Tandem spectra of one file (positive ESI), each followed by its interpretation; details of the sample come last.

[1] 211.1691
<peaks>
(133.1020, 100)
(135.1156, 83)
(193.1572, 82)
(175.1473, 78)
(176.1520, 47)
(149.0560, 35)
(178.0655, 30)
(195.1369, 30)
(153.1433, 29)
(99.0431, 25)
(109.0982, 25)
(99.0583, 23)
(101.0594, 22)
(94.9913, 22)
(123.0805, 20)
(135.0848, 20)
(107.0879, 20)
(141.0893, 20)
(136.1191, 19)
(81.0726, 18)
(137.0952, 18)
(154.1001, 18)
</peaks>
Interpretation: Ion formula C13H23O2+; adduct and structure open. RT 3.9 min.

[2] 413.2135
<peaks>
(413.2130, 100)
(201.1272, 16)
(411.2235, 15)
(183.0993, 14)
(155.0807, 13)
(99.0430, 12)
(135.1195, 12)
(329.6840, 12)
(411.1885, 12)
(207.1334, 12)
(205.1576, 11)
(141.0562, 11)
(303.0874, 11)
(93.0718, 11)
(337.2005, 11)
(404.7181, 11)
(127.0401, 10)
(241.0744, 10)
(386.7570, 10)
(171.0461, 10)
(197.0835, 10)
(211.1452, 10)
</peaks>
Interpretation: Best ion formula, uncertain: C20H32F2NaO5+. This ion alone may not settle the call. Confidence 0.51. RT 3.9 min.
Assigned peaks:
  413.2130 precursor
  207.1334 C11H20NaO2+
  197.0835 C7H14FO5+
  135.1195 C7H16FO+

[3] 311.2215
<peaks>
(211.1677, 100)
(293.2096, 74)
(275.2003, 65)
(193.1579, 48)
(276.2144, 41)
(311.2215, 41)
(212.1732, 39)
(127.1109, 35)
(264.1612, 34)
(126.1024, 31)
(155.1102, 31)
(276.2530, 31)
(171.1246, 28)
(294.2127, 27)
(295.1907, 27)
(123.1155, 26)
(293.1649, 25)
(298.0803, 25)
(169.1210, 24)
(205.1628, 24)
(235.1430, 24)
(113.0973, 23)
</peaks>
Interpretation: Best ion formula, uncertain: C18H31O4+. RT 3.8 min.

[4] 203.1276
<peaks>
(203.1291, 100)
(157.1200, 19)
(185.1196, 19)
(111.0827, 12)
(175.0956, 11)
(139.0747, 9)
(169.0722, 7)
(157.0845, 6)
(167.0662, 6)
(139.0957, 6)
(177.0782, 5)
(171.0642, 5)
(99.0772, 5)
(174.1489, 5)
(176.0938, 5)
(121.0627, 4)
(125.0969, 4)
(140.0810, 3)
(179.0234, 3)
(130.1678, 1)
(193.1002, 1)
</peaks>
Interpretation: Best ion formula, uncertain: C10H19O4+. RT 3.9 min.

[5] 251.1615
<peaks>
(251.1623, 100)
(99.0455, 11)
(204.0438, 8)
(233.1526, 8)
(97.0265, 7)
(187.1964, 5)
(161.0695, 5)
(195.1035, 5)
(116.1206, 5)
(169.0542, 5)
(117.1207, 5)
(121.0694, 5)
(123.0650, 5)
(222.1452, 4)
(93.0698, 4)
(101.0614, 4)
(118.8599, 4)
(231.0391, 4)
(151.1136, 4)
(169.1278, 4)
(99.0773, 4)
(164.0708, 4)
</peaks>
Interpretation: Ion formula C15H23O3+; adduct and structure open. This scan alone may not settle the call. RT 3.9 min.

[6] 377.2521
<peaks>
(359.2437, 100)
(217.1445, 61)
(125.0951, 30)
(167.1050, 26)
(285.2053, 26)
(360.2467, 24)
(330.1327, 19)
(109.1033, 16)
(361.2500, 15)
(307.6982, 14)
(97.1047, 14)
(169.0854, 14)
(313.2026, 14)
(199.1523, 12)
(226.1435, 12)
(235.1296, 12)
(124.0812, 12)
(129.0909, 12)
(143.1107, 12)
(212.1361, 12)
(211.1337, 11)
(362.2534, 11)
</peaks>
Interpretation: Best ion formula, uncertain: C19H37O7+. RT 4.0 min.
Assigned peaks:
  359.2437 C19H35O6+ loss of H2O
  313.2026 C17H29O5+ loss of C2H8O2
  285.2053 C16H29O4+ loss of C3H8O3
  217.1445 C11H21O4+ loss of C8H16O3
  169.0854 C9H13O3+
  167.1050 C10H15O2+
  129.0909 C7H13O2+
  125.0951 C8H13O+

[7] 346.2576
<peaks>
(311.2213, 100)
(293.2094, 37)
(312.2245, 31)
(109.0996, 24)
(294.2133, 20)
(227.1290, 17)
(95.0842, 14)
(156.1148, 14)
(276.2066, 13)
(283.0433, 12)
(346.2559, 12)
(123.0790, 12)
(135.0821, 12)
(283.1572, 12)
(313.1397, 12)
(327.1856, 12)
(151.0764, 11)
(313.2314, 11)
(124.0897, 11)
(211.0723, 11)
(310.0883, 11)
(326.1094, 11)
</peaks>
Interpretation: C18H36NO5+; most likely C18H32O5 as [M+NH4]+. No structure assigned. This scan alone may not settle the call. Confidence 0.92. RT 3.8 min.
Assigned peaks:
  346.2559 precursor
  311.2213 C18H31O4+ loss of H2O + NH3
  293.2094 C18H29O3+ loss of 2 H2O + NH3
  151.0764 C9H11O2+ loss of C9H25NO3
  135.0821 C9H11O+
  123.0790 C8H11O+
  109.0996 C8H13+
  95.0842 C7H11+

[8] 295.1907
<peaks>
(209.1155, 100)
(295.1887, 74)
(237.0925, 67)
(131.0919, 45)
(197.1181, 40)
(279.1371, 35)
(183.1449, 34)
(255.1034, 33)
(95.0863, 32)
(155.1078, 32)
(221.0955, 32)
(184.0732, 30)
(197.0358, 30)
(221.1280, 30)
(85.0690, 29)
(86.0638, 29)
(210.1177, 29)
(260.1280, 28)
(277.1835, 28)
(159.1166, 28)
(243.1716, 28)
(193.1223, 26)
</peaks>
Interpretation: Low-mass fragments fit 95.0863 C7H11+. RT 3.8 min.

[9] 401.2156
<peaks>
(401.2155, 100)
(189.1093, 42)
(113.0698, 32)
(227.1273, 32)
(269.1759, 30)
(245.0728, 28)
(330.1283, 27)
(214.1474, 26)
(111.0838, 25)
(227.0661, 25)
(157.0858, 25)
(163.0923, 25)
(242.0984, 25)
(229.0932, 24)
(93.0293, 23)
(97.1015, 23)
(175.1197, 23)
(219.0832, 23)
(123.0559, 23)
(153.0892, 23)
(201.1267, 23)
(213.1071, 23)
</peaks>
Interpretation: Best ion formula, uncertain: C20H33O8+. This ion alone may not settle the call. Much of the strong signal is not assigned to this ion. RT 4.1 min.

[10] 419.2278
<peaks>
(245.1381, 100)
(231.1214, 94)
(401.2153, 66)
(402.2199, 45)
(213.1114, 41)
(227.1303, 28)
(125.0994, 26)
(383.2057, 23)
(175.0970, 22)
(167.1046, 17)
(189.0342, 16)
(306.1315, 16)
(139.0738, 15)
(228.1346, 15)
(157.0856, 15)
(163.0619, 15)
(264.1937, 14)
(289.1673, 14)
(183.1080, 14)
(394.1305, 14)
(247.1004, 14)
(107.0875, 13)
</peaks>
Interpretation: Best ion formula, uncertain: C20H35O9+. RT 4.1 min.
Assigned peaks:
  401.2153 C20H33O8+ loss of H2O
  383.2057 C20H31O7+ loss of 2 H2O
  289.1673 C14H25O6+ loss of C6H10O3
  245.1381 C12H21O5+ loss of C8H14O4
  231.1214 C11H19O5+ loss of C9H16O4
  227.1303 C12H19O4+ loss of C8H16O5
  213.1114 C11H17O4+
  175.0970 C8H15O4+
  163.0619 C6H11O5+
  157.0856 C8H13O3+
  139.0738 C8H11O2+

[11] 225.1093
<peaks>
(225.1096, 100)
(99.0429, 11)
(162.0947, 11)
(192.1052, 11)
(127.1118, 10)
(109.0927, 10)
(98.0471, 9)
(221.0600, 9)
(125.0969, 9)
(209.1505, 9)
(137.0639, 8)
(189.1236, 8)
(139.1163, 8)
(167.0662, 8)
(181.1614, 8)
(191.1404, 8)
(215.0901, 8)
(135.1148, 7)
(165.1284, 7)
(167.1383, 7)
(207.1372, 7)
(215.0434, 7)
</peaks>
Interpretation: Best ion formula, uncertain: C10H18NaO4+. This ion alone may not settle the call. RT 3.9 min.

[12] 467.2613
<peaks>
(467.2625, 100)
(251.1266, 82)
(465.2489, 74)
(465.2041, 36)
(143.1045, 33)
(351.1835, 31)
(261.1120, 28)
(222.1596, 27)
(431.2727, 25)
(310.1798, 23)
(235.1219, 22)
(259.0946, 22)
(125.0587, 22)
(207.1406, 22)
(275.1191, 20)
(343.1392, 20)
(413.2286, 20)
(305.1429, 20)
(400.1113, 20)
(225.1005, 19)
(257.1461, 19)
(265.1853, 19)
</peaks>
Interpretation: Best ion formula, uncertain: C20H39N2O10+. This ion alone may not settle the call. Confidence 0.60. RT 4.0 min.
Assigned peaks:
  467.2625 precursor
  413.2286 C20H33N2O7+ loss of 3 H2O
  351.1835 C19H27O6+ loss of CH12N2O4
  235.1219 C16H15N2+
  225.1005 C14H13N2O+
  125.0587 C7H9O2+

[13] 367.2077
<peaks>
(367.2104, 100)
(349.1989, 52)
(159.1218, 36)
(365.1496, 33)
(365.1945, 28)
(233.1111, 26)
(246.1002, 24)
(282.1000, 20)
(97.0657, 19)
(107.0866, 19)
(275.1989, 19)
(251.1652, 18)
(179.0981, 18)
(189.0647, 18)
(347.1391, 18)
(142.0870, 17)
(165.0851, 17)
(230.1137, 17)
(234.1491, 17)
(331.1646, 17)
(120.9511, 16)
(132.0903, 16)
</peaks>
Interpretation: Precursor loses H2O to 349.1989. Low-mass fragments fit 107.0866 C8H11+. RT 3.9 min.

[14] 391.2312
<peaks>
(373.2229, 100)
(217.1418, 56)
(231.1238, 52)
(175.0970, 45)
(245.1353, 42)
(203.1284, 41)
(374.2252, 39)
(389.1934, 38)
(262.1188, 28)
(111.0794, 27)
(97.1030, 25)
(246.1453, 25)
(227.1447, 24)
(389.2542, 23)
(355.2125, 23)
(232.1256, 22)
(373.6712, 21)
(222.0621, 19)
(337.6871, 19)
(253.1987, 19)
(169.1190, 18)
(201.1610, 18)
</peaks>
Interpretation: [M+H]+ of C20H32F2O5; best candidate, uncertain: Lubiprostone, CCCCC(F)(F)C1(O)CCC2C(CC(=O)C2CCCCCCC(=O)O)O1. This scan alone may not settle the call. Confidence 0.52. RT 3.9 min.
Structure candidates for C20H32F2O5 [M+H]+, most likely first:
  Lubiprostone, CCCCC(F)(F)C1(O)CCC2C(CC(=O)C2CCCCCCC(=O)O)O1: 52%
  not listed: 48%
Assigned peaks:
  373.2229 C20H31F2O4+ loss of H2O
  245.1353 C13H19F2O2+ loss of C7H14O3
  231.1238 C11H19O5+ loss of C9H14F2
  203.1284 C10H19O4+ loss of C10H14F2O
  175.0970 C8H15O4+
  111.0794 C7H11O+
  97.1030 C7H13+

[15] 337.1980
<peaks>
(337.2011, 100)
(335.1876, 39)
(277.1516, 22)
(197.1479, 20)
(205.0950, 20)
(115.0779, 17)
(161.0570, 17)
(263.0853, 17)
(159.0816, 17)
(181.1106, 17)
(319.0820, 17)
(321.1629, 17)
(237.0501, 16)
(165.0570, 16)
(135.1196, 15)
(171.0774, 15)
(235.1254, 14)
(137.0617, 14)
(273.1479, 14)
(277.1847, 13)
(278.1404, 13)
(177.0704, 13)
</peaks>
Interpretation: Best ion formula, uncertain: C15H25N6O3+. This scan alone may not settle the call. RT 3.9 min.

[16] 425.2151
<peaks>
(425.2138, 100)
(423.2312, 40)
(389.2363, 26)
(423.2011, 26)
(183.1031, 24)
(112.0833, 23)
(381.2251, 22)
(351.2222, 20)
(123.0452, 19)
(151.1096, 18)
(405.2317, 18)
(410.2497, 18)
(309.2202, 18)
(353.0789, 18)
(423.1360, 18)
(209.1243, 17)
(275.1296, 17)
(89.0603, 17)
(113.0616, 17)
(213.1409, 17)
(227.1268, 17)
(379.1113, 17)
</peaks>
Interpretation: Best ion formula, uncertain: C20H34NaO8+. The call may need more than this one scan. RT 3.9 min.

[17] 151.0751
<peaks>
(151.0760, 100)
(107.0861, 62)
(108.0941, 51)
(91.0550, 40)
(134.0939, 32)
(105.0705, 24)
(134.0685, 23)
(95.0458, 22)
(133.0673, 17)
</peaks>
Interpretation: Ion formula C9H11O2+; adduct and structure open. This scan alone may not settle the call. RT 3.9 min.

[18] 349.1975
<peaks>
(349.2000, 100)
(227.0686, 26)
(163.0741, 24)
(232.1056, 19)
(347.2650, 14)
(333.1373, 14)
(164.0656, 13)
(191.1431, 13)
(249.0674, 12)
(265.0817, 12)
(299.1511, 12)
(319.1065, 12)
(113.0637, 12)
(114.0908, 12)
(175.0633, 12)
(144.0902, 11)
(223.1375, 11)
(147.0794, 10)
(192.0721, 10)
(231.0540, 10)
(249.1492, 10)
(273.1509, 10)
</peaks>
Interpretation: Best ion formula, uncertain: C20H29O5+. This scan alone may not settle the call. Much of the strong signal is not assigned to this ion. RT 4.1 min.

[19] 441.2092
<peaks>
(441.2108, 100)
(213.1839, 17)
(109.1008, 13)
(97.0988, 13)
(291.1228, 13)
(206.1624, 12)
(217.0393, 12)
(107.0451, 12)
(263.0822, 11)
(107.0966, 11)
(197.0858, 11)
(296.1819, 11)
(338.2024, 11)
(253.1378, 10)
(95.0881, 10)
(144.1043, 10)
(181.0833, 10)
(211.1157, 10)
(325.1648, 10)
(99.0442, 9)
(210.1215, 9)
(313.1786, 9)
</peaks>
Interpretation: Best ion formula, uncertain: C20H34NaO9+. This ion alone may not settle the call. RT 4.1 min.

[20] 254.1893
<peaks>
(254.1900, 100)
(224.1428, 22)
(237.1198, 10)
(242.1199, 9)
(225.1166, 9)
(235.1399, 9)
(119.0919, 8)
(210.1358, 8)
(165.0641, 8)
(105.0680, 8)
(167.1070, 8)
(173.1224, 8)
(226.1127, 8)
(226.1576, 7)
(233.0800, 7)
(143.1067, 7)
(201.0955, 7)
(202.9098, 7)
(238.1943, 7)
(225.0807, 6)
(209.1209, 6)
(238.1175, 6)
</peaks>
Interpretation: Best ion formula, uncertain: C18H24N+. This scan alone may not settle the call. RT 3.8 min.

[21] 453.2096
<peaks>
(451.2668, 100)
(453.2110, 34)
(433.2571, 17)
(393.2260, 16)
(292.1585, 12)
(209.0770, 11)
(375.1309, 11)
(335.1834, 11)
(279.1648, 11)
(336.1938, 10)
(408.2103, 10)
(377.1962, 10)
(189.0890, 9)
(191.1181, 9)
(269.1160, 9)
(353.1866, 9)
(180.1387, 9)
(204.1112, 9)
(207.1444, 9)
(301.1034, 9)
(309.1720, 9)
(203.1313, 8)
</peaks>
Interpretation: Best ion formula, uncertain: C21H34NaO9+. This ion alone may not settle the call. RT 4.1 min.

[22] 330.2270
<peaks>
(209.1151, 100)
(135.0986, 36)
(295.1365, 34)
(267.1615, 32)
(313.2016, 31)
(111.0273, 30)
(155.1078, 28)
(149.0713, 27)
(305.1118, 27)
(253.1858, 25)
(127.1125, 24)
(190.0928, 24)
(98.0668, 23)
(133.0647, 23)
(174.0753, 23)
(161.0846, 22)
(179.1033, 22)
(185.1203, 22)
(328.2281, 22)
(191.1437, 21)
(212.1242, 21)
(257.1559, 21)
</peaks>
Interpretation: Best ion formula, uncertain: C17H32NO5+. Much of the strong signal is not assigned to this ion. RT 3.8 min.

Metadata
Instrument: maXis
Study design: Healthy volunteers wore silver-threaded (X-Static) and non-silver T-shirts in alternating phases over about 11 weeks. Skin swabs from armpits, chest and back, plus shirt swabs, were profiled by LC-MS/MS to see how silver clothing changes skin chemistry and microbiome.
Run type: blank
Method: reverse phase C18, positive ESI, Maxis Impact II
Dataset: Lululemon clothes study
